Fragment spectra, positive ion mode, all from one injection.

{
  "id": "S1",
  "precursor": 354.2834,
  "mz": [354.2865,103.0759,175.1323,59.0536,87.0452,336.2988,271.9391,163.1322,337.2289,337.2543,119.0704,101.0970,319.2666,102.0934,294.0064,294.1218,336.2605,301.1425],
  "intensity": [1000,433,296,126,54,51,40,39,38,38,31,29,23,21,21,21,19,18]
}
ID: Tentatively CCCCOCCOCCOCOCCOCCOCCCC (C17H36O6, [M+NH4]+). Class: Organooxygen compounds. Estimated probability 0.58. Retention 0.7 min.
Possible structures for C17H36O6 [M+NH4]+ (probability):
- CCCCOCCOCCOCOCCOCCOCCCC, p=0.58
- other, p=0.42
Fragment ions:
- 87.0452: C4H7O2+
- 101.0970: C6H13O+
- 103.0759: C5H11O2+
- 119.0704: C5H11O3+
- 163.1322: C8H19O3+
- 175.1323: C9H19O3+
- 354.2865: C17H40NO6+ (precursor)

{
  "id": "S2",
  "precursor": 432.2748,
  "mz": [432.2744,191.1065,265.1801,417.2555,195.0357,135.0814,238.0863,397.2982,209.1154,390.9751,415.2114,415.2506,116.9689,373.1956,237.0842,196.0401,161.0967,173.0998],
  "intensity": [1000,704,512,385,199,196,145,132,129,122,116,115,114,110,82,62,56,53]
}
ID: C25H38NO5+; most likely C25H34O5 as [M+NH4]+. No structure assigned. Retention 1.0 min.

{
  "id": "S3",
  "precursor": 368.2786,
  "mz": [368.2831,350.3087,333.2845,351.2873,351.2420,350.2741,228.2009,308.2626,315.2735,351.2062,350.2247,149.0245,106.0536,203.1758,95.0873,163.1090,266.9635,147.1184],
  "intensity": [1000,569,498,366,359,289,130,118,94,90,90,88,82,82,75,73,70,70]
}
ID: Best ion formula, uncertain: C21H38NO4+. Retention 1.0 min.

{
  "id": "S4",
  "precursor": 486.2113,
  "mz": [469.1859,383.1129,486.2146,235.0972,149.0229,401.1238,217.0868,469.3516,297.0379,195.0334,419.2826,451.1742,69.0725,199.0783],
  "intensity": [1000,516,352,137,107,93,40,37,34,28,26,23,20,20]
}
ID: C26H32NO8+; most likely C26H28O8 as [M+NH4]+. No structure assigned. Estimated probability 0.78. Retention 1.0 min.
Possible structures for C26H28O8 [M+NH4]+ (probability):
- CC1(C)COC(=O)c2ccc(cc2)C(=O)OCC(C)(C)COC(=O)c2ccc(cc2)C(=O)OC1, p=0.23
- CC1(C)COC(=O)c2cccc(c2)C(=O)OCC(C)(C)COC(=O)c2cccc(c2)C(=O)OC1, p=0.20
- CC1(C)COC(=O)c2ccccc2C(=O)OCC(C)(C)COC(=O)c2ccccc2C(=O)OC1, p=0.17
- O=C1OCCCCCOC(=O)c2ccc(cc2)C(=O)OCCCCCOC(=O)c2ccc1cc2, p=0.04
- other, p=0.36
Fragment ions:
- 149.0229: C8H5O3+
- 217.0868: C13H13O3+
- 235.0972: C13H15O4+
- 383.1129: C21H19O7+
- 401.1238: C21H21O8+ loss of C5H11N
- 469.1859: C26H29O8+ loss of NH3
- 486.2146: C26H32NO8+ (precursor)

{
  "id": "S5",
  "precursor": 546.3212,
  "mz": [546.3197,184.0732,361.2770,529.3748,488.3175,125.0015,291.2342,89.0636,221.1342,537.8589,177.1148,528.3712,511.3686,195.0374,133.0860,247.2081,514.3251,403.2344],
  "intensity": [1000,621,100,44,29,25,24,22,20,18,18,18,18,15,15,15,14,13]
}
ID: Best ion formula, uncertain: C27H49NO8P+. Retention 1.0 min.
Fragment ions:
- 184.0732: C5H15NO4P+
- 488.3175: C25H47NO6P+ loss of C2H2O2
- 546.3197: C27H49NO8P+ (precursor)

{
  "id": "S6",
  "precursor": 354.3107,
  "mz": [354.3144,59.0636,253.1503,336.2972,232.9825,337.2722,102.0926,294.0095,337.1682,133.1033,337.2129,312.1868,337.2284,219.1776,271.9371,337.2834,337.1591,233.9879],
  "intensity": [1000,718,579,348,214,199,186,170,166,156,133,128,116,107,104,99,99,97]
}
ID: Precursor loses NH3 to 337.2834. Low-mass fragments fit 102.0926 C5H12NO+. Retention 1.1 min.

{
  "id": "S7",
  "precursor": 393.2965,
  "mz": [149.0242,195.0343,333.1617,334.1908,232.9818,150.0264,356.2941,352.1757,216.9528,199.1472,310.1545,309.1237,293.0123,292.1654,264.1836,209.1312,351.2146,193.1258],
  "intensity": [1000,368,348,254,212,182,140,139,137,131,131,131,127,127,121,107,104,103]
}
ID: No confident match or formula. Retention 1.1 min.

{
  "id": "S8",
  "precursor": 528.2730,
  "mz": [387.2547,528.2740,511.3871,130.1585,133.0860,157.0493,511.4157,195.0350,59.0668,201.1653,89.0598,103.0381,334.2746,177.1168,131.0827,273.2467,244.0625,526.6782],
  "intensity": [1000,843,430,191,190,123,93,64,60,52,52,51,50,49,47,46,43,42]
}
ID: Precursor loses C2H8NO4P to 387.2547. Low-mass fragments fit 130.1585 C8H20N+, 103.0381 C4H7O3+, 89.0598 C4H9O2+. Retention 1.1 min.

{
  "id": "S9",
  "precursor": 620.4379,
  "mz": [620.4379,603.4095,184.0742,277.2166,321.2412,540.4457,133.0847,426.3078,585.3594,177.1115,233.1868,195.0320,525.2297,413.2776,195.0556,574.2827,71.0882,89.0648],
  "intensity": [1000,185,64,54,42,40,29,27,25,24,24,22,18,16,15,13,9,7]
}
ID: Precursor loses NH3 to 603.4095. Retention 1.1 min.

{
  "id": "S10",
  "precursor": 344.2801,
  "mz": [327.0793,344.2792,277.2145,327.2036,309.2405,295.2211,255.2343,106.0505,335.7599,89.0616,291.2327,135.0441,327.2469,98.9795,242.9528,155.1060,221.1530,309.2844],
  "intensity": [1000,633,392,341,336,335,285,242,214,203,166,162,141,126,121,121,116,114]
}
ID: Best ion formula, uncertain: C19H38NO4+. Retention 1.2 min.

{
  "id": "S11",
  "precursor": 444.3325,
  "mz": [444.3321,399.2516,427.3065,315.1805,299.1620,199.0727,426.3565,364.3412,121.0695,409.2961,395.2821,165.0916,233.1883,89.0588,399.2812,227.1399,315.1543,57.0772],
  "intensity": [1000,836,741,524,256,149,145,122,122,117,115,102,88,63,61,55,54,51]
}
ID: The ion is C24H46NO6+. This scan alone may not settle the call. Retention 1.2 min.

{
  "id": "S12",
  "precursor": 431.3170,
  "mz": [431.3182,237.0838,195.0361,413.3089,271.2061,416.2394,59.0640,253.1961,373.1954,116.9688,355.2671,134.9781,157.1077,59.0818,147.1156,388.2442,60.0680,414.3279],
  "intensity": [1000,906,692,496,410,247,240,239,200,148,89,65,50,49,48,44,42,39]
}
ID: Best ion formula, uncertain: C27H43O4+. Retention 1.3 min.

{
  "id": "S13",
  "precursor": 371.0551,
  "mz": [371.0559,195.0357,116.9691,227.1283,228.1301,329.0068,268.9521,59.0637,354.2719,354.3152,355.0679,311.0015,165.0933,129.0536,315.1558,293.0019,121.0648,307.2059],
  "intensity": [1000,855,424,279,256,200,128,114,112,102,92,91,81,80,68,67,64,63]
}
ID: Reads as metal adduct ion. This scan alone may not settle the call. Estimated probability 0.75. Retention 1.5 min.

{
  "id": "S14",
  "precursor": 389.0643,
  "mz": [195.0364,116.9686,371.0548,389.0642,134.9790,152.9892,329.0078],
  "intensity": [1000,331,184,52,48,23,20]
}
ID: Possibly a dimer of the ion at 195.0364. Precursor loses H2O to 371.0548. Retention 1.5 min.

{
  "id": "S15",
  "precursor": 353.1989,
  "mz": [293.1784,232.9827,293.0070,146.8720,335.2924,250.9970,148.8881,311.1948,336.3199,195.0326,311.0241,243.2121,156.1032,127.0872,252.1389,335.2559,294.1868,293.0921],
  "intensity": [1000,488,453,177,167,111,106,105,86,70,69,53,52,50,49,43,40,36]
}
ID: Precursor loses C2H4O2 to 293.1784. Low-mass fragments fit 156.1032 C8H14NO2+. Retention 1.6 min.

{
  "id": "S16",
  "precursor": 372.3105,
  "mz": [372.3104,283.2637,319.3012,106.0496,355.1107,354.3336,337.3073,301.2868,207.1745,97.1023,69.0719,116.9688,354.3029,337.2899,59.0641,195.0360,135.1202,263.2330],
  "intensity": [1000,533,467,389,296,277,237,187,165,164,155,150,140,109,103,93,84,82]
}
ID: The ion is C21H42NO4+. Retention 1.7 min.

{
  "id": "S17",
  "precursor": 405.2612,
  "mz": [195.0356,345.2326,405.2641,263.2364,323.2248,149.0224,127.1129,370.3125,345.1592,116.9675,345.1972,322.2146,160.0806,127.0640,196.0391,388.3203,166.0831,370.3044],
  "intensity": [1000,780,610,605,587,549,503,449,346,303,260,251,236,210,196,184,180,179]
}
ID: Low-mass fragments fit 127.1129 C8H15O+. Retention 1.7 min.

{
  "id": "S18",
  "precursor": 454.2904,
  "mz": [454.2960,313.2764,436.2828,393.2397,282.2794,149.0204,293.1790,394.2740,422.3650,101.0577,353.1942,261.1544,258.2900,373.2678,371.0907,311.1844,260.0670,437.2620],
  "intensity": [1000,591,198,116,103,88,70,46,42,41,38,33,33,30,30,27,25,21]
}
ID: Tentatively the lipid LPE 16:0 (C21H44NO7P, [M+H]+). Estimated probability 0.53. Retention 1.7 min.
Fragment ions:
- 282.2794: C18H36NO+
- 313.2764: C19H37O3+
- 393.2397: C19H38O6P+ loss of C2H7NO
- 394.2740: C19H41NO5P+ loss of C2H4O2
- 436.2828: C21H43NO6P+ loss of H2O
- 454.2960: C21H45NO7P+ (precursor)

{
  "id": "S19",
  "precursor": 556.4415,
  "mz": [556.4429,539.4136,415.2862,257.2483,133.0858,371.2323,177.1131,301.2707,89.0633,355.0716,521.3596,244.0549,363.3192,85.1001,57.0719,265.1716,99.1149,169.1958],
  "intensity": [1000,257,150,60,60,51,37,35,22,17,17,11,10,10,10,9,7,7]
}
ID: [M+NH4]+ of C28H58O9; a weak lead is Octaethylene glycol monododecyl ether, CCCCCCCCCCCCOCCOCCOCCOCCOCCOCCOCCOCCO or something close to it. Class: Organooxygen compounds. This scan alone may not settle the call. Estimated probability 0.56. Retention 1.7 min.
Possible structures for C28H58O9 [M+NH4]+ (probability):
- Octaethylene glycol monododecyl ether, CCCCCCCCCCCCOCCOCCOCCOCCOCCOCCOCCOCCO, p=0.56
- other, p=0.44
Fragment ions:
- 133.0858: C6H13O3+
- 177.1131: C8H17O4+
- 257.2483: C16H33O2+
- 539.4136: C28H59O9+ loss of NH3
- 556.4429: C28H62NO9+ (precursor)

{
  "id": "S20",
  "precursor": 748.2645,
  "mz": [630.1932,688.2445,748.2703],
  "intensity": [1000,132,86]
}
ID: Precursor loses C2H4O2 to 688.2445. Tentative formulas, best first: C32H46NO19+, score 0.17. Retention 1.7 min.

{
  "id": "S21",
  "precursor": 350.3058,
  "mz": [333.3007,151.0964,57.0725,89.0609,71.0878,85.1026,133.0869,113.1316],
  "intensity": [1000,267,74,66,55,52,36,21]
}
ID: Low-mass fragments fit 89.0609 C4H9O2+, 85.1026 C6H13+. Retention 1.7 min.

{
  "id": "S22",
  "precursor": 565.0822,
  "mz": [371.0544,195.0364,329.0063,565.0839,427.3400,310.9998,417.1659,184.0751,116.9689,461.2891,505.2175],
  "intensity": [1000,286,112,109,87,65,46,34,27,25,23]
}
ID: Tentative formulas, best first: C16H27N2O16P2+, score 0.16. Retention 1.7 min.

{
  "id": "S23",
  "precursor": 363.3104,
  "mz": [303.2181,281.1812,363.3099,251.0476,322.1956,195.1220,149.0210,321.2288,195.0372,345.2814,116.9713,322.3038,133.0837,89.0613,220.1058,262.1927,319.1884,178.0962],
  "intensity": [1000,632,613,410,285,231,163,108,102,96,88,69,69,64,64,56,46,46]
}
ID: The ion is C20H43O5+. This ion alone may not settle the call. Some main peaks are unassigned, so the spectrum may be mixed. Retention 1.8 min.

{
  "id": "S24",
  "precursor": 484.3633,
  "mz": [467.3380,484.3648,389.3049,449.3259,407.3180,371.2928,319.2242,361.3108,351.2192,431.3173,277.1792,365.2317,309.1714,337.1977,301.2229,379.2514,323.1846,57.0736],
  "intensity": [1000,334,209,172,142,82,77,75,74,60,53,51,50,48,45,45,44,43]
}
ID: Best ion formula, uncertain: C27H50NO6+. Estimated probability 0.66. Retention 1.8 min.
Fragment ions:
- 361.3108: C24H41O2+
- 371.2928: C25H39O2+
- 389.3049: C25H41O3+ loss of C2H9NO3
- 407.3180: C25H43O4+ loss of C2H7NO2
- 431.3173: C27H43O4+ loss of 2 H2O + NH3
- 449.3259: C27H45O5+ loss of H2O + NH3
- 467.3380: C27H47O6+ loss of NH3
- 484.3648: C27H50NO6+ (precursor)

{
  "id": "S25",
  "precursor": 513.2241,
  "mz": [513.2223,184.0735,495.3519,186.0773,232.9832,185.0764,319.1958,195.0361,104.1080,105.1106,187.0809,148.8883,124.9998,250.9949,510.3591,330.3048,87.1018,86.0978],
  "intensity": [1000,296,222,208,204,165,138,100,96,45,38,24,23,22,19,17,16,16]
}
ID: Low-mass fragments fit 104.1080 C5H14NO+, 86.0978 C5H12N+. Retention 1.9 min.

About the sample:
Species: Homo sapiens
Study design: Lipidomics of subcutaneous white adipose tissue biopsies from patients carrying different hormone-sensitive lipase (HSL) variants. The design compares wild type, heterozygous and knockout HSL carriers.
Sample metadata: method: QTOF positive mode; material: white subcutaneous adipose tissue
Data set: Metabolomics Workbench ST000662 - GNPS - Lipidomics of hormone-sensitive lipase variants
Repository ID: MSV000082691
